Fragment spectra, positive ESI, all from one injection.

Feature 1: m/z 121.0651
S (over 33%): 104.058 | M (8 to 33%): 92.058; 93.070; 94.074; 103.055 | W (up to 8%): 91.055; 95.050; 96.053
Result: Composition C8H9O+; not identified further. The spectrum may be mixed. tR 117 s. CE 40.

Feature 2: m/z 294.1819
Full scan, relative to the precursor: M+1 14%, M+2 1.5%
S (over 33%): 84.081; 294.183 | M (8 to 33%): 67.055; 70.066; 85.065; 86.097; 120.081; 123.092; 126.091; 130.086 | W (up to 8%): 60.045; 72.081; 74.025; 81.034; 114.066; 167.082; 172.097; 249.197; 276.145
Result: Best ion formula, uncertain: C15H24N3O3+. Class: Carboxylic acids and derivatives. tR 117 s. CE 40.
Ranked candidates for C15H24N3O3 [M]+: 14% CC(=O)NC(CCCC[n+]1ccc(N(C)C)cc1)C(=O)O (in silico) | 86% something else
Peak assignments: 60.045: C2H6NO+ | 67.055: C5H7+ | 70.066: C4H8N+ | 74.025: C2H4NO2+ | 84.081: C5H10N+ | 85.065: C5H9O+ | 86.097: C5H12N+ | 114.066: C4H8N3O+ | 120.081: C8H10N+ | 123.092: C7H11N2+ | 126.091: C7H12NO+ | 130.086: C6H12NO2+ | 294.183: C15H24N3O3+ (precursor)

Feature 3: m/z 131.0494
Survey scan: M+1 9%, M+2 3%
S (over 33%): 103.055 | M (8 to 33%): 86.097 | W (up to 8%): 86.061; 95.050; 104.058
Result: Precursor loses CO to 103.055. Low-mass fragments fit 103.055 C8H7+. tR 115 s. CE 40.

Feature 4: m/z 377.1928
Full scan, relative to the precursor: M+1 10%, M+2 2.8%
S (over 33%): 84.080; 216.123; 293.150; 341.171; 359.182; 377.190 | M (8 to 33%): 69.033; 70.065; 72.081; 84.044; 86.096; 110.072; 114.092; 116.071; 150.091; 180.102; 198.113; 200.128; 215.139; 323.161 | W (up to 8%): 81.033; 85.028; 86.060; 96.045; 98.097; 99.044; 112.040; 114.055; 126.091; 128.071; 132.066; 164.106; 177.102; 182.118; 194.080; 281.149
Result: Likely formula C16H28N2O8 ([M+H]+, ion C16H29N2O8+). tR 112 s. CE 40.
Ranked candidates for C16H28N2O8 [M+H]+: 9% CC(C)C(NCC(=O)C(O)C(O)C(O)CO)C(=O)N1CCCC1C(=O)O (in silico) | 5% CC(C)C(NCC1(O)OC(CO)C(O)C1O)C(=O)N1CCCC1C(=O)O (in silico) | 86% something else
Peak assignments: 69.033: C4H5O+ | 70.065: C4H8N+ | 72.081: C4H10N+ | 81.033: C5H5O+ | 84.044: C4H6NO+ | 84.080: C5H10N+ | 85.028: C4H5O2+ | 86.060: C4H8NO+ | 86.096: C5H12N+ | 96.045: C5H6NO+ | 98.097: C6H12N+ | 99.044: C5H7O2+ | 112.040: C5H6NO2+ | 114.055: C5H8NO2+ | 114.092: C6H12NO+ | 116.071: C5H10NO2+ | 126.091: C7H12NO+ | 128.071: C6H10NO2+ | 132.066: C5H10NO3+ | 150.091: C9H12NO+ | 177.102: C10H13N2O+ | 180.102: C10H14NO2+ | 182.118: C10H16NO2+ | 198.113: C10H16NO3+ | 200.128: C10H18NO3+ | 215.139: C10H19N2O3+ | 216.123: C10H18NO4+ | 281.149: C14H21N2O4+ (C2H8O4 lost) | 293.150: C15H21N2O4+ (CH8O4 lost) | 323.161: C16H23N2O5+ (3 H2O lost) | 341.171: C16H25N2O6+ (2 H2O lost) | 359.182: C16H27N2O7+ (H2O lost) | 377.190: C16H29N2O8+ (precursor)

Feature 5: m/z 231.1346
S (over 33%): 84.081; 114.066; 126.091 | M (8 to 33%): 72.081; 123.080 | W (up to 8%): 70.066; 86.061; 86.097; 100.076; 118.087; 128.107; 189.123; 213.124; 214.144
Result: Composition C10H19N2O4+; not identified further. The spectrum may be mixed. tR 112 s. CE 40.

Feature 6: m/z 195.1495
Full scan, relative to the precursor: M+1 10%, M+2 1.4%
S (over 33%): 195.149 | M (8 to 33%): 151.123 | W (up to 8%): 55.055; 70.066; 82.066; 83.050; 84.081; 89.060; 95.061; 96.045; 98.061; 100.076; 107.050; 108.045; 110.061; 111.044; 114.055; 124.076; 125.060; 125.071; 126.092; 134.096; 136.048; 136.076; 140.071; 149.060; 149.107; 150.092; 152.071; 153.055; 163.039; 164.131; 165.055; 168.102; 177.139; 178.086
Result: Best ion formula, uncertain: C11H19N2O+. The call may need more than this one scan. tR 116 s. CE 40.

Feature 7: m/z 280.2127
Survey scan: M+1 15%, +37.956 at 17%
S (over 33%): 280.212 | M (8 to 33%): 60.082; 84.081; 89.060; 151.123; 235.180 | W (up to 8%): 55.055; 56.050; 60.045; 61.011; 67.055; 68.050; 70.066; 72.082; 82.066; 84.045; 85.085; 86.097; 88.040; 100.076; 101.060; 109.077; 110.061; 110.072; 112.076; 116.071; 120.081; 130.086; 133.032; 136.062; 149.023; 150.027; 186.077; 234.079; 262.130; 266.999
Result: Low-mass fragments fit 151.123 C9H15N2+, 110.072 C5H8N3+, 109.077 C6H9N2+, 89.060 C4H9O2+, 86.097 C5H12N+, 72.082 C4H10N+, 70.066 C4H8N+, 68.050 C4H6N+, 67.055 C5H7+, 60.082 C3H10N+, 56.050 C3H6N+, 55.055 C4H7+. Often a marker: 89.060 (polyethylene glycol unit), 86.097 (leucine or isoleucine immonium), 70.066 (proline immonium); isomers are possible. tR 109 s. CE 40.

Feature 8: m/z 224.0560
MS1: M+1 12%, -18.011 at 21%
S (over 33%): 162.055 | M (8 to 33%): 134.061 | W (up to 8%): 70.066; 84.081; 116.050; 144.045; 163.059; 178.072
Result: Likely formula C10H9NO5 ([M+H]+, ion C10H10NO5+). tR 109 s. CE 40.
Ranked candidates for C10H9NO5 [M+H]+: 45% 2,3-dihydro-3,5-dihydroxy-2-oxo-3-indoleacetic acid, O=C(O)CC1(O)C(=O)Nc2ccc(O)cc21 | 55% something else
Peak assignments: 134.061: C8H8NO+ (C2H2O4 lost) | 144.045: C9H6NO+ (CH4O4 lost) | 162.055: C9H8NO2+ (CH2O3 lost)

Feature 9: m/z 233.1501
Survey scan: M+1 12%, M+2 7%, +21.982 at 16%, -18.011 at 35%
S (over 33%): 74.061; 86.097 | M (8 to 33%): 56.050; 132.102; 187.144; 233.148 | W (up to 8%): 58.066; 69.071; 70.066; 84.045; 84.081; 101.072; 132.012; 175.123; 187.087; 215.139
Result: Likely formula C10H20N2O4 ([M+H]+, ion C10H21N2O4+). Class: Carboxylic acids and derivatives. tR 117 s. CE 40.
Ranked candidates for C10H20N2O4 [M+H]+: 30% Threonylleucine, CC(C)CC(NC(=O)C(N)C(C)O)C(=O)O | 10% Thr-Ile, CCC(C)C(NC(=O)C(N)C(C)O)C(=O)O | 60% something else
Peak assignments: 56.050: C3H6N+ | 58.066: C3H8N+ | 70.066: C4H8N+ | 74.061: C3H8NO+ | 84.045: C4H6NO+ | 84.081: C5H10N+ | 86.097: C5H12N+ | 132.102: C6H14NO2+ | 187.144: C9H19N2O2+ (CH2O2 lost) | 215.139: C10H19N2O3+ (H2O lost) | 233.148: C10H21N2O4+ (precursor)

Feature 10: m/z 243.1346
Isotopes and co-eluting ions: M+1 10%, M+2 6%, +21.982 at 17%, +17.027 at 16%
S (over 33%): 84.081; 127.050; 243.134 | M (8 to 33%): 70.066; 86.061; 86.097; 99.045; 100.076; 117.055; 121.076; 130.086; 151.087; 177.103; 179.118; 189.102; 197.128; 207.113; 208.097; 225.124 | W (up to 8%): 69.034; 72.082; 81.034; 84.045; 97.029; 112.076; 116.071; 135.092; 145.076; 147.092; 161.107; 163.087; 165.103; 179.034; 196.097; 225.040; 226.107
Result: Likely formula C11H18N2O4 ([M+H]+, ion C11H19N2O4+). tR 111 s. CE 40.
Peak assignments: 69.034: C4H5O+ | 70.066: C4H8N+ | 72.082: C4H10N+ | 81.034: C5H5O+ | 84.045: C4H6NO+ | 84.081: C5H10N+ | 86.061: C4H8NO+ | 86.097: C5H12N+ | 97.029: C5H5O2+ | 99.045: C5H7O2+ | 100.076: C5H10NO+ | 112.076: C6H10NO+ | 116.071: C5H10NO2+ | 117.055: C5H9O3+ | 121.076: C7H9N2+ | 127.050: C5H7N2O2+ | 130.086: C6H12NO2+ | 135.092: C8H11N2+ | 145.076: C9H9N2+ (C2H10O4 lost) | 147.092: C9H11N2+ (C2H8O4 lost) | 151.087: C8H11N2O+ (C3H8O3 lost) | 161.107: C10H13N2+ (CH6O4 lost) | 163.087: C9H11N2O+ (C2H8O3 lost) | 165.103: C9H13N2O+ (C2H6O3 lost) | 177.103: C10H13N2O+ (CH6O3 lost) | 179.118: C10H15N2O+ (CH2O2 + H2O lost) | 189.102: C11H13N2O+ (3 H2O lost) | 196.097: C10H14NO3+ (CH5NO lost) | 207.113: C11H15N2O2+ (2 H2O lost) | 208.097: C11H14NO3+ (H2O + NH3 lost) | 225.124: C11H17N2O3+ (H2O lost) | 226.107: C11H16NO4+ (NH3 lost) | 243.134: C11H19N2O4+ (precursor)

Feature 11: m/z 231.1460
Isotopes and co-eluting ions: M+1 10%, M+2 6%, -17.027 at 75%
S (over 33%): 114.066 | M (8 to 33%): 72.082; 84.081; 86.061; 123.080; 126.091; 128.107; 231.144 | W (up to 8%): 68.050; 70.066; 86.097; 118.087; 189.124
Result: Likely formula C9H18N4O3 ([M+H]+, ion C9H19N4O3+). A better scan would help confirm this. tR 110 s. CE 40.
Ranked candidates for C9H18N4O3 [M+H]+: 30% CC(C)C(NC(=O)CN(C)C(=N)N)C(=O)O | 6% CC(NC(=N)N)C(=O)NC(C(=O)O)C(C)C (in silico) | 64% something else
Peak assignments: 70.066: C4H8N+ | 72.082: C4H10N+ | 84.081: C5H10N+ | 86.061: C4H8NO+ | 86.097: C5H12N+ | 114.066: C4H8N3O+ | 118.087: C5H12NO2+ | 123.080: C6H9N3+• | 126.091: C7H12NO+ | 128.107: C7H14NO+ | 189.124: C8H17N2O3+ (CH2N2 lost) | 231.144: C9H19N4O3+ (precursor)

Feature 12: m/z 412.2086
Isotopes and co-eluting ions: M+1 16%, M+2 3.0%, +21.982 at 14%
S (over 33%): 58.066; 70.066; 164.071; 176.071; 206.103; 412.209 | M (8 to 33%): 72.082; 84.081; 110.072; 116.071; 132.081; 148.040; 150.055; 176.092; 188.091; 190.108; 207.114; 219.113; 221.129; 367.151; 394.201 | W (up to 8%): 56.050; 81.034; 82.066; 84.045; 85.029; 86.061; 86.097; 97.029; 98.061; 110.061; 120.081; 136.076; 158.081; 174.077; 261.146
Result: Precursor loses C2H7N to 367.151. Candidate ion formulas, none certain: C19H30N3O7+ (90% of fragment height). If right, neutral C19H29N3O7, [M+H]+. Under C19H30N3O7+: fragment formulas: 367.151 C17H23N2O7+, 261.146 C11H21N2O5+, 221.129 C12H17N2O2+, 219.113 C12H15N2O2+, 207.114 C11H15N2O2+, 206.103 C8H16NO5+, 190.108 C8H16NO4+, 176.092 C7H14NO4+, 176.071 C10H10NO2+, 174.077 C7H12NO4+, 164.071 C9H10NO2+, 158.081 C7H12NO3+, 150.055 C8H8NO2+, 148.040 C8H6NO2+, 136.076 C8H10NO+, 132.081 C9H10N+, 120.081 C8H10N+, 116.071 C5H10NO2+, 110.072 C5H8N3+, 110.061 C6H8NO+, 98.061 C5H8NO+, 97.029 C5H5O2+, 86.097 C5H12N+, 86.061 C4H8NO+, 85.029 C4H5O2+, 84.081 C5H10N+, 84.045 C4H6NO+, 82.066 C5H8N+, 81.034 C5H5O+, 72.082 C4H10N+, 70.066 C4H8N+, 58.066 C3H8N+, 56.050 C3H6N+. tR 113 s. CE 40.

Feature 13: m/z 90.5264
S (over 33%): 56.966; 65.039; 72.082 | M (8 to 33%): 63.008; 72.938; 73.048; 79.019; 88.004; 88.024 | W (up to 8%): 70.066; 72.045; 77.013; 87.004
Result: No annotation. tR 115 s. CE 40.

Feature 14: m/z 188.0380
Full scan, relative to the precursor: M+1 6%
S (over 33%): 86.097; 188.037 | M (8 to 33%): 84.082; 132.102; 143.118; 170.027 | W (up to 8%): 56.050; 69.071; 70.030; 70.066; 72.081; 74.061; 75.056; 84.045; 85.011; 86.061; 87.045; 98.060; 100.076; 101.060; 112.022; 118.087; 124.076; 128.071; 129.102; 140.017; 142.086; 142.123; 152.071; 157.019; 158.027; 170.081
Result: Best ion formula, uncertain: C7H10NO3S+. The call may need more than this one scan. tR 118 s. CE 40.

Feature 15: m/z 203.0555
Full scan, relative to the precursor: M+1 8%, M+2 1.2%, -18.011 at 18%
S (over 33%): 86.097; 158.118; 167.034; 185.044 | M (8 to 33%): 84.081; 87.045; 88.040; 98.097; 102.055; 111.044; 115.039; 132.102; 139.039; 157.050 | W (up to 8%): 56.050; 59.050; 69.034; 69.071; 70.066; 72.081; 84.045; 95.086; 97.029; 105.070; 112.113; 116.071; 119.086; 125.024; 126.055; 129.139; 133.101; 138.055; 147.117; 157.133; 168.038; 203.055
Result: Precursor loses 2 H2O to 167.034, CH2O2 + H2O to 139.039. Low-mass fragments fit 139.039 C7H7O3+, 115.039 C5H7O3+, 97.029 C5H5O2+, 87.045 C4H7O2+, 84.045 C4H6NO+, 69.071 C5H9+, 59.050 C3H7O+. tR 119 s. CE 40.

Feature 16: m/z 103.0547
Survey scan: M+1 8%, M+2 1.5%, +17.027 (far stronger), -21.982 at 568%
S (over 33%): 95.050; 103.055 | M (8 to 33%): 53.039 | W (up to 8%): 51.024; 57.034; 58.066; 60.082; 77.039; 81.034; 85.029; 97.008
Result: Composition C8H7+; not identified further. Possibly formed in the source. tR 113 s. CE 40.

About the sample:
Organism or sample type: Mus musculus
MS platform: ABI Sciex 5600 TripleTOF
Preparation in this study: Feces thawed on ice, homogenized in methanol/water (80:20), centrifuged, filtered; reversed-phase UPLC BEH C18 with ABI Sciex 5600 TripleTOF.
Treatment: ovariectomy plus saline injection
Material: Feces
Sample metadata: chromatography: Reversed phase; ACQUITY UPLC BEH C18 (100 x 2.1mm,1.7um); sample source: feces
Title: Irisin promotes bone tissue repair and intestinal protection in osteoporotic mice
